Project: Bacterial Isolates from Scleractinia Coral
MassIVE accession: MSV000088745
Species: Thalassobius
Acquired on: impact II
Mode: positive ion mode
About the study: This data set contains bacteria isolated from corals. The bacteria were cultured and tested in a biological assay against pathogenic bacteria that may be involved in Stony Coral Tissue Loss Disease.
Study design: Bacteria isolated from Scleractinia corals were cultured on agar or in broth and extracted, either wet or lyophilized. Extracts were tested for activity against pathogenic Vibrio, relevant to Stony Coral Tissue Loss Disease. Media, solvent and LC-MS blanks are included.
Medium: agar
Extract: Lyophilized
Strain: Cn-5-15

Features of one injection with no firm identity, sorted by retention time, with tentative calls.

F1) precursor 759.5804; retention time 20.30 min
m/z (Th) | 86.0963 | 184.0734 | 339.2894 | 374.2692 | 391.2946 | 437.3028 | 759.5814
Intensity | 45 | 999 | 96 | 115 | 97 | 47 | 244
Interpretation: Ranked ion formulas (unconfirmed): C45H80N2O5P+ 0.16.

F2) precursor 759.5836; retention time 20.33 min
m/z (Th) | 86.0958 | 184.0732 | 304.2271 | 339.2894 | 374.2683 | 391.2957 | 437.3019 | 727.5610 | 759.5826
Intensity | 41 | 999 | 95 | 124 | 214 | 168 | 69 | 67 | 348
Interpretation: Ranked ion formulas (unconfirmed): C43H80N2NaO7+ 0.08.

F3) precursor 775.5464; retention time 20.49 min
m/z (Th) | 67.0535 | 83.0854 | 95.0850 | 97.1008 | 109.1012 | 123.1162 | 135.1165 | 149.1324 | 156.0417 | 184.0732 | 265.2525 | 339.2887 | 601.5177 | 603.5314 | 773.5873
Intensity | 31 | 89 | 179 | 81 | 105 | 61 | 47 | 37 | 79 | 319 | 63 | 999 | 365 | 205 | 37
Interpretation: By mass alone: 123.1162 C9H15+, 109.1012 C8H13+, 97.1008 C7H13+, 95.0850 C7H11+, 83.0854 C6H11+.

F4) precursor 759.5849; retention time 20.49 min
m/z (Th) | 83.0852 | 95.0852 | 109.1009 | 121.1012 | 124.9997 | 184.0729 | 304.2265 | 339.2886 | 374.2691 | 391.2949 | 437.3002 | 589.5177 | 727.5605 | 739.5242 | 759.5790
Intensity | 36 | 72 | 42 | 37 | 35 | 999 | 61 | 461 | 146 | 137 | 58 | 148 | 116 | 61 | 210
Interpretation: Neutral losses: CH4O to 727.5605. By mass alone: 95.0852 C7H11+. Ranked ion formulas (unconfirmed): C43H80N2NaO7+ 0.17.

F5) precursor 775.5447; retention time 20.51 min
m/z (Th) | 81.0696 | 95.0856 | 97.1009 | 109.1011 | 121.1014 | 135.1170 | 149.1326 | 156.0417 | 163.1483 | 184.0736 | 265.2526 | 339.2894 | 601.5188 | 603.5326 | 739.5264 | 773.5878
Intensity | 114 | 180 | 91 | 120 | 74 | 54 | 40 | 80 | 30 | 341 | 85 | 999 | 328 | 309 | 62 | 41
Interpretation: By mass alone: 135.1170 C10H15+, 121.1014 C9H13+, 109.1011 C8H13+, 97.1009 C7H13+, 95.0856 C7H11+, 81.0696 C6H9+.

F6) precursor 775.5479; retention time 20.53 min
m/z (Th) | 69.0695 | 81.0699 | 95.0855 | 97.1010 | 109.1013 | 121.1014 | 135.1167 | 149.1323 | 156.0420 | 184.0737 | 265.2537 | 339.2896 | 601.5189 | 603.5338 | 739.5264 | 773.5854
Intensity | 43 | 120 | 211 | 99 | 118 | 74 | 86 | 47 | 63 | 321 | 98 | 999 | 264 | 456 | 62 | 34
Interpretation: By mass alone: 135.1167 C10H15+, 121.1014 C9H13+, 109.1013 C8H13+, 97.1010 C7H13+, 95.0855 C7H11+, 81.0699 C6H9+.

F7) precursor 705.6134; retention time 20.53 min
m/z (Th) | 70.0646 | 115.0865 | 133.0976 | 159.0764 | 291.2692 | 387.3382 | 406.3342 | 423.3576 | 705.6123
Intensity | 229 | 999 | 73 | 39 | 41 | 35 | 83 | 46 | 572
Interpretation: C43H81N2O5+; most likely C43H80N2O5 as [M+H]+. No structure assigned. (p = 0.99).
Candidates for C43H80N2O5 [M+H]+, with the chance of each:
CCCCCCCCC=CCCCCCCCC(=O)OC(C=CCCCCCCCC)CCCCCCCCC(=O)NC(CCCN)C(=O)O, p=17%
CCCCCCCCC=CCCCCCCCC(=O)OC(CCCCCCCC=CCCCCCCCC)CC(=O)NC(CCCN)C(=O)O (in silico), p=8%
CCCCCCC=CCC=CCCCCCCCCCC(=O)OC(CCCCCCCC)CCCCCCCC(=O)NC(CCCN)C(=O)O, p=4%
something else, p=71%
Peaks:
70.0646 = C4H8N+
115.0865 = C5H11N2O+
133.0976 = C5H13N2O2+
291.2692 = C20H35O+
423.3576 = C25H47N2O3+
705.6123 = C43H81N2O5+ (precursor)

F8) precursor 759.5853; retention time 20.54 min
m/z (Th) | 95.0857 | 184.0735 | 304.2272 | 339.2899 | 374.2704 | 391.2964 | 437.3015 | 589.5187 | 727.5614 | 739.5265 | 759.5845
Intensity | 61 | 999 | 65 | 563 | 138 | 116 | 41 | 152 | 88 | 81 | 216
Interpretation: By mass alone: 95.0857 C7H11+. Ranked ion formulas (unconfirmed): C43H80N2NaO7+ 0.19.

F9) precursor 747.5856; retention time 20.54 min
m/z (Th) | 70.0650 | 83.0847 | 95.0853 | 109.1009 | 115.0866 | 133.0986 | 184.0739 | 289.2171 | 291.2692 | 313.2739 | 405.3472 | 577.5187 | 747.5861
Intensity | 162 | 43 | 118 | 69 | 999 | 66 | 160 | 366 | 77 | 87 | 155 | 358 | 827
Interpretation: Best ion formula, uncertain: C42H80N2NaO7+. This ion alone may not settle the call. (p = 0.77).
Peaks:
70.0650 = C4H8N+
83.0847 = C6H11+
95.0853 = C7H11+
109.1009 = C8H13+
115.0866 = C5H11N2O+
289.2171 = C19H29O2+
291.2692 = C20H35O+
313.2739 = C19H37O3+
747.5861 = C42H80N2NaO7+ (precursor)

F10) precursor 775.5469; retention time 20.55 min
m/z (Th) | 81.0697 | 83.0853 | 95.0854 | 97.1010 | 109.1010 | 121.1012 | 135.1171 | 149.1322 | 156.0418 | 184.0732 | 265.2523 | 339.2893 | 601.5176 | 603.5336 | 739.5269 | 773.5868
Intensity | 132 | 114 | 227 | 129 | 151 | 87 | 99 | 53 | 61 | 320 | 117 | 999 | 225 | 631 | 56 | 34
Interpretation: By mass alone: 149.1322 C11H17+, 135.1171 C10H15+, 121.1012 C9H13+, 109.1010 C8H13+, 97.1010 C7H13+, 95.0854 C7H11+, 83.0853 C6H11+, 81.0697 C6H9+.

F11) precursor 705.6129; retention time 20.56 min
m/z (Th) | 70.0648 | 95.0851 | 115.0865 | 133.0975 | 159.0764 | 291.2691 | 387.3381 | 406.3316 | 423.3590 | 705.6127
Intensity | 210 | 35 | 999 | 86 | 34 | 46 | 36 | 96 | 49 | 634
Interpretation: C43H81N2O5+; most likely C43H80N2O5 as [M+H]+. No structure assigned. (p = 0.99).
Candidates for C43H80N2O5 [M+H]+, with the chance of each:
CCCCCCCCC=CCCCCCCCC(=O)OC(C=CCCCCCCCC)CCCCCCCCC(=O)NC(CCCN)C(=O)O, p=17%
CCCCCCCCC=CCCCCCCCC(=O)OC(CCCCCCCC=CCCCCCCCC)CC(=O)NC(CCCN)C(=O)O (in silico), p=8%
CCCCCCC=CCC=CCCCCCCCCCC(=O)OC(CCCCCCCC)CCCCCCCC(=O)NC(CCCN)C(=O)O, p=4%
something else, p=71%
Peaks:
70.0648 = C4H8N+
115.0865 = C5H11N2O+
133.0975 = C5H13N2O2+
291.2691 = C20H35O+
406.3316 = C25H44NO3+
423.3590 = C25H47N2O3+
705.6127 = C43H81N2O5+ (precursor)

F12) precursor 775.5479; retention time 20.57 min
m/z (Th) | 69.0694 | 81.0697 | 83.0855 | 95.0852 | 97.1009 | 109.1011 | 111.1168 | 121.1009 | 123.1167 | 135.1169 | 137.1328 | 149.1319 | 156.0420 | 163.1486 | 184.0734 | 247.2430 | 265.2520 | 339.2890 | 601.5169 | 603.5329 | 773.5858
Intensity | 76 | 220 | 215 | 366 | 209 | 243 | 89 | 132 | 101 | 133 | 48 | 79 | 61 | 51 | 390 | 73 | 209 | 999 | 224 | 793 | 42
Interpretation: By mass alone: 163.1486 C12H19+, 149.1319 C11H17+, 135.1169 C10H15+, 123.1167 C9H15+, 121.1009 C9H13+, 111.1168 C8H15+, 109.1011 C8H13+, 97.1009 C7H13+, 95.0852 C7H11+, 83.0855 C6H11+, 81.0697 C6H9+, 69.0694 C5H9+.

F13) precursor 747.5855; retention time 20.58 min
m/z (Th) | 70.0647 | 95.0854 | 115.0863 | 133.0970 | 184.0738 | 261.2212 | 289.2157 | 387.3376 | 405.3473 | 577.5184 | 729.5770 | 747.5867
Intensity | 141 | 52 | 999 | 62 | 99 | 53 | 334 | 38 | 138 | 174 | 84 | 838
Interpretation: Best ion formula, uncertain: C42H80N2NaO7+. This ion alone may not settle the call. (p = 0.86).
Peaks:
70.0647 = C4H8N+
95.0854 = C7H11+
115.0863 = C5H11N2O+
133.0970 = C5H13N2O2+
261.2212 = C18H29O+
289.2157 = C19H29O2+
729.5770 = C42H78N2NaO6+ loss of H2O
747.5867 = C42H80N2NaO7+ (precursor)

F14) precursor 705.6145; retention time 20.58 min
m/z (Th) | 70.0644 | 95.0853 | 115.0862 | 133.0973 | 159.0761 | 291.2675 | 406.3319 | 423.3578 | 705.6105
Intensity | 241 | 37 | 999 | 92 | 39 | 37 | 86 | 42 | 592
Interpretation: C43H81N2O5+; most likely C43H80N2O5 as [M+H]+. No structure assigned. (p = 0.99).
Candidates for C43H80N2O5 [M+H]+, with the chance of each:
CCCCCCCCC=CCCCCCCCC(=O)OC(C=CCCCCCCCC)CCCCCCCCC(=O)NC(CCCN)C(=O)O, p=17%
CCCCCCCCC=CCCCCCCCC(=O)OC(CCCCCCCC=CCCCCCCCC)CC(=O)NC(CCCN)C(=O)O (in silico), p=8%
CCCCCCC=CCC=CCCCCCCCCCC(=O)OC(CCCCCCCC)CCCCCCCC(=O)NC(CCCN)C(=O)O, p=4%
something else, p=71%
Peaks:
70.0644 = C4H8N+
115.0862 = C5H11N2O+
133.0973 = C5H13N2O2+
406.3319 = C25H44NO3+
423.3578 = C25H47N2O3+
705.6105 = C43H81N2O5+ (precursor)

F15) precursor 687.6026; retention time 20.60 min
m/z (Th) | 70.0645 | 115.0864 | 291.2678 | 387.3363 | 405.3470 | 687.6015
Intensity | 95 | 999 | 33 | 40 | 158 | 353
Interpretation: Best ion formula, uncertain: C43H79N2O4+. (p = 0.60).
Peaks:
70.0645 = C4H8N+
115.0864 = C5H11N2O+
387.3363 = C25H43N2O+
405.3470 = C25H45N2O2+
687.6015 = C43H79N2O4+ (precursor)

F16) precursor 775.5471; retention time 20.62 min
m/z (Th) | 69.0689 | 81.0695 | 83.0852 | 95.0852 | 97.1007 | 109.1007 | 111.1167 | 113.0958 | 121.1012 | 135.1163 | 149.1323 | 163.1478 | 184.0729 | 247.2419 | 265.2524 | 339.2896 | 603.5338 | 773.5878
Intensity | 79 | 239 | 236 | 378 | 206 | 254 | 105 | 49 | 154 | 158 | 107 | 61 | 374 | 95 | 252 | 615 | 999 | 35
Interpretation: By mass alone: 163.1478 C12H19+, 149.1323 C11H17+, 135.1163 C10H15+, 121.1012 C9H13+, 111.1167 C8H15+, 109.1007 C8H13+, 97.1007 C7H13+, 95.0852 C7H11+, 83.0852 C6H11+, 81.0695 C6H9+.

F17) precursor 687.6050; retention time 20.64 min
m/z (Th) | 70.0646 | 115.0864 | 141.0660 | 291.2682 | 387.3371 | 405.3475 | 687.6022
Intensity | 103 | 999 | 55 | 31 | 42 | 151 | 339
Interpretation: Best ion formula, uncertain: C43H79N2O4+. (p = 0.60).
Peaks:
70.0646 = C4H8N+
115.0864 = C5H11N2O+
141.0660 = C6H9N2O2+
387.3371 = C25H43N2O+
405.3475 = C25H45N2O2+
687.6022 = C43H79N2O4+ (precursor)

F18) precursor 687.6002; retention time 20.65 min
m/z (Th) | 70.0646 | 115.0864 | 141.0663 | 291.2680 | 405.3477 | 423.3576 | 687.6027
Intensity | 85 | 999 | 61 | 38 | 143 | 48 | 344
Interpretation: Best ion formula, uncertain: C43H79N2O4+. (p = 0.60).
Peaks:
70.0646 = C4H8N+
115.0864 = C5H11N2O+
141.0663 = C6H9N2O2+
405.3477 = C25H45N2O2+
423.3576 = C25H47N2O3+
687.6027 = C43H79N2O4+ (precursor)

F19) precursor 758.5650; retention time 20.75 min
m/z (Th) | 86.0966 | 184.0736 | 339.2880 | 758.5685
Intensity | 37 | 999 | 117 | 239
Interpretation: C42H81NO8P+; most likely C42H80NO8P as [M+H]+. No structure assigned. A better scan would help confirm this. (p = 0.73).
Peaks:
184.0736 = C5H15NO4P+
339.2880 = C21H39O3+
758.5685 = C42H81NO8P+ (precursor)

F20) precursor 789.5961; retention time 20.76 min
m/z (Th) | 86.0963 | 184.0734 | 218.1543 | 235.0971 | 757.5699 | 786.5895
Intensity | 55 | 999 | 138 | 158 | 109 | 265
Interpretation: Neutral losses: CH4O to 757.5699. By mass alone: 86.0963 C5H12N+.

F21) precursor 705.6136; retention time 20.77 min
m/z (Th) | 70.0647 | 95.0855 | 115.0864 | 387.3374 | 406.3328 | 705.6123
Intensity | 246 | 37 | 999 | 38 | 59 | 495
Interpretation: C43H81N2O5+; most likely C43H80N2O5 as [M+H]+. No structure assigned. (p = 0.98).
Candidates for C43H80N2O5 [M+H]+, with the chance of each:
CCCCCCCCC=CCCCCCCCC(=O)OC(C=CCCCCCCCC)CCCCCCCCC(=O)NC(CCCN)C(=O)O, p=17%
CCCCCCCCC=CCCCCCCCC(=O)OC(CCCCCCCC=CCCCCCCCC)CC(=O)NC(CCCN)C(=O)O (in silico), p=8%
CCCCCCC=CCC=CCCCCCCCCCC(=O)OC(CCCCCCCC)CCCCCCCC(=O)NC(CCCN)C(=O)O, p=4%
something else, p=71%
Peaks:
70.0647 = C4H8N+
115.0864 = C5H11N2O+
406.3328 = C25H44NO3+
705.6123 = C43H81N2O5+ (precursor)

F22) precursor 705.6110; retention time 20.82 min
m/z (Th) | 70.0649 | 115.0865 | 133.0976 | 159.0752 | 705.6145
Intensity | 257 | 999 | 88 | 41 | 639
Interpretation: C43H81N2O5+; most likely C43H80N2O5 as [M+H]+. No structure assigned. (p = 0.98).
Candidates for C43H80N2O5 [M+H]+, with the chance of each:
CCCCCCCCC=CCCCCCCCC(=O)OC(C=CCCCCCCCC)CCCCCCCCC(=O)NC(CCCN)C(=O)O, p=17%
CCCCCCCCC=CCCCCCCCC(=O)OC(CCCCCCCC=CCCCCCCCC)CC(=O)NC(CCCN)C(=O)O (in silico), p=8%
CCCCCCC=CCC=CCCCCCCCCCC(=O)OC(CCCCCCCC)CCCCCCCC(=O)NC(CCCN)C(=O)O, p=4%
something else, p=71%
Peaks:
70.0649 = C4H8N+
115.0865 = C5H11N2O+
133.0976 = C5H13N2O2+
705.6145 = C43H81N2O5+ (precursor)
